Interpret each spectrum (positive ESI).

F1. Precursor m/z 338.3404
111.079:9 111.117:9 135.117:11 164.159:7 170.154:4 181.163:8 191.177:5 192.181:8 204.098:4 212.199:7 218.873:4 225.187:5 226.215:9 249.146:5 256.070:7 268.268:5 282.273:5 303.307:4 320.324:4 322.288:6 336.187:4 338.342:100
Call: Ion formula probably C22H44NO+. It comes off at 8.5 min.

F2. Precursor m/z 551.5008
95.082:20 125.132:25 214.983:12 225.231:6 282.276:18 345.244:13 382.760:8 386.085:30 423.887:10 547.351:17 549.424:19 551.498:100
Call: Ion formula probably C35H67O4+. This scan alone may not settle the call. Some main peaks are unassigned, so the spectrum may be mixed. It comes off at 8.9 min.

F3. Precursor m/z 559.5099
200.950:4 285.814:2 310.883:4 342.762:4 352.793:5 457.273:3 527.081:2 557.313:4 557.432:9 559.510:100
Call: Ion formula probably C34H68N2NaO2+. Another ion of the same compound would help confirm this. It comes off at 8.6 min.

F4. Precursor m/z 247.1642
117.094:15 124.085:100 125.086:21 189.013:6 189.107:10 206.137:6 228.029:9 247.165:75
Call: Composition C12H19N6+; not identified further. This scan alone may not settle the call. (p = 0.96). It comes off at 8.4 min.
Fragment ions: 247.165 C12H19N6+ precursor; 206.137 C10H16N5+ (C2H3N lost); 124.085 C6H10N3+

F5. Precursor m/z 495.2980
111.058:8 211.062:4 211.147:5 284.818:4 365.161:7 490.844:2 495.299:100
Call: C29H45NaO3P+; most likely C29H45O3P as [M+Na]+. No structure assigned. Likely class: Benzene and substituted derivatives. Another ion of the same compound would help confirm this. (p = 0.88). It comes off at 8.4 min.

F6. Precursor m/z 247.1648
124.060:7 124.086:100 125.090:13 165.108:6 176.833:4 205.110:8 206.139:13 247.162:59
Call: Possibly a dimer of the ion at 124.086. Tentative formulas, best first: C11H23N2O4+, score 0.14. It comes off at 8.4 min.

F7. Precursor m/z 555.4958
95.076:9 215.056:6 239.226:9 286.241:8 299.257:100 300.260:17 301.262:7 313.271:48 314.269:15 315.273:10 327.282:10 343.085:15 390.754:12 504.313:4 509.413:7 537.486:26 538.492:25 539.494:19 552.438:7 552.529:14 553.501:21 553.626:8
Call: C34H67O5+; most likely C34H66O5 as [M+H]+. No structure assigned. Likely class: Glycerolipids. (p = 0.86). It comes off at 9.1 min.
Fragment ions: 537.486 C34H65O4+ (H2O lost); 313.271 C19H37O3+; 299.257 C18H35O3+

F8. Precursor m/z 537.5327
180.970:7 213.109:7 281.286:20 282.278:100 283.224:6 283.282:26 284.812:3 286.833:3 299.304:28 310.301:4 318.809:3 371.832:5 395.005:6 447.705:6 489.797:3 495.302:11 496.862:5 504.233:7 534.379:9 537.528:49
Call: [M+H]+ of C34H68N2O2; a weak lead is N-[2-(hexadecanoylamino)ethyl]hexadecanamide, CCCCCCCCCCCCCCCC(=O)NCCNC(=O)CCCCCCCCCCCCCCC or something close to it. Likely class: Fatty Acyls. This scan alone may not settle the call. (p = 0.63). It comes off at 8.5 min.
Ranked candidates for C34H68N2O2 [M+H]+: N-[2-(hexadecanoylamino)ethyl]hexadecanamide, CCCCCCCCCCCCCCCC(=O)NCCNC(=O)CCCCCCCCCCCCCCC: 0.63; not listed: 0.37
Fragment ions: 537.528 C34H69N2O2+ precursor; 299.304 C18H39N2O+; 282.278 C18H36NO+; 281.286 C19H37O+

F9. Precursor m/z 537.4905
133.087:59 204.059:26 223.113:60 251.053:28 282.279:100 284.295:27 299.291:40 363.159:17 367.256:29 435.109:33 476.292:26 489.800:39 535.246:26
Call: Ion formula probably C34H65O4+. Another ion of the same compound would help confirm this. It comes off at 9.1 min.

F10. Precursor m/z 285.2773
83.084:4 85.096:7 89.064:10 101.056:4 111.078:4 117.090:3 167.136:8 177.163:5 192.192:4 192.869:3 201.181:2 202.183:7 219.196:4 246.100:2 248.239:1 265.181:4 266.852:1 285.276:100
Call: Composition C18H37O2+; not identified further. This scan alone may not settle the call. It comes off at 8.2 min.

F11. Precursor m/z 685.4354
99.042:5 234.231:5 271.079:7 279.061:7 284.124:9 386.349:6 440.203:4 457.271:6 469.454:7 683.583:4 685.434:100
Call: Composition C42H63NaO4P+; not identified further. Another ion of the same compound would help confirm this. It comes off at 9.2 min.

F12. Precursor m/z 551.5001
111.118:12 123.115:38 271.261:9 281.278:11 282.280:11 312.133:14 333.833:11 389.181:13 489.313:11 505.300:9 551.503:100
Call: Ion formula probably C35H67O4+. This scan alone may not settle the call. It comes off at 8.9 min.

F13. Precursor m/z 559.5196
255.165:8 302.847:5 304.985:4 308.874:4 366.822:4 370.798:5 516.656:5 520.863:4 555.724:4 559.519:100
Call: Ion formula probably C34H68N2NaO2+. Another ion of the same compound would help confirm this. It comes off at 8.5 min.

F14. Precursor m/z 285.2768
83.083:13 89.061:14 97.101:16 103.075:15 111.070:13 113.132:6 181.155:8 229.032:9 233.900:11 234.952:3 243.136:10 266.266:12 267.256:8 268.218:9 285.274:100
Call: By mass alone: 113.132 C8H17+, 97.101 C7H13+. It comes off at 8.2 min.

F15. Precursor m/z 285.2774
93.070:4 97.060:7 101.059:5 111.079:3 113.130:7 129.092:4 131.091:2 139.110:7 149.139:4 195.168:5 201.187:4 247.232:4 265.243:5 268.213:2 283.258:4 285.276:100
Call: Ion formula probably C18H37O2+. This scan alone may not settle the call. It comes off at 8.2 min.

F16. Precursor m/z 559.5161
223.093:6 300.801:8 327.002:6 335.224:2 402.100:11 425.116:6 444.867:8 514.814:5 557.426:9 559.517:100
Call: Composition C34H68N2NaO2+; not identified further. Another ion of the same compound would help confirm this. It comes off at 8.5 min.

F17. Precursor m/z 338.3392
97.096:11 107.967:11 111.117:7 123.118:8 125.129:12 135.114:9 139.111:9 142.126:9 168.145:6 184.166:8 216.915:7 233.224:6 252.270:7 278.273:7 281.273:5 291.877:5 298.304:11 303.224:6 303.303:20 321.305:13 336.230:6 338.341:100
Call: Composition C22H44NO+; not identified further. This scan alone may not settle the call. It comes off at 8.4 min.

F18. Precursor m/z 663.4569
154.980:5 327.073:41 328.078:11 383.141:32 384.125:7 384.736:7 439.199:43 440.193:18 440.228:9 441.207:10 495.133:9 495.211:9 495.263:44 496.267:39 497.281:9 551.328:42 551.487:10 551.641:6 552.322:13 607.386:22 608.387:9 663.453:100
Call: C42H64O4P+; most likely C42H63O4P as [M+H]+. No structure assigned. Likely class: Organic phosphoric acids and derivatives. (p = 0.82). It comes off at 9.2 min.
Ranked candidates for C42H63O4P [M+H]+: Tris(2,4-di-tert-butylphenyl)phosphate, CC(C)(C)c1ccc(OP(=O)(Oc2ccc(C(C)(C)C)cc2C(C)(C)C)Oc2ccc(C(C)(C)C)cc2C(C)(C)C)c(C(C)(C)C)c1: 0.43; not listed: 0.57
Fragment ions: 663.453 C42H64O4P+ precursor; 607.386 C38H56O4P+ (C4H8 lost); 551.328 C34H48O4P+; 497.281 C30H42O4P+; 495.263 C30H40O4P+; 439.199 C26H32O4P+; 383.141 C22H24O4P+; 327.073 C18H16O4P+

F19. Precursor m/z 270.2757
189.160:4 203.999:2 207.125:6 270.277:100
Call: Ion formula probably C17H36NO+. May be an in-source fragment. It comes off at 8.8 min.

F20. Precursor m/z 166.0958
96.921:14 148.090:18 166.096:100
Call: Ion formula probably C8H12N3O+. This scan alone may not settle the call. It comes off at 8.7 min.

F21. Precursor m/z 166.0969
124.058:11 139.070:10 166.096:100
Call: Ion formula probably C8H12N3O+. This scan alone may not settle the call. It comes off at 8.6 min.

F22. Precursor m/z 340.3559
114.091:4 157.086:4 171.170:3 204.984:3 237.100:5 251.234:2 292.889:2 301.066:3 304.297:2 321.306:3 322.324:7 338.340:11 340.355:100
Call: Composition C22H46NO+; not identified further. This scan alone may not settle the call. It comes off at 8.7 min.

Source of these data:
Organism: Staphylococcus aureus
Instrument: maXis
Extract: ethyl acetate/methanol 50/50, SPE Oasis HLB
Clinical group: atopic dermatitis
Material: bacterial isolate extract
Study: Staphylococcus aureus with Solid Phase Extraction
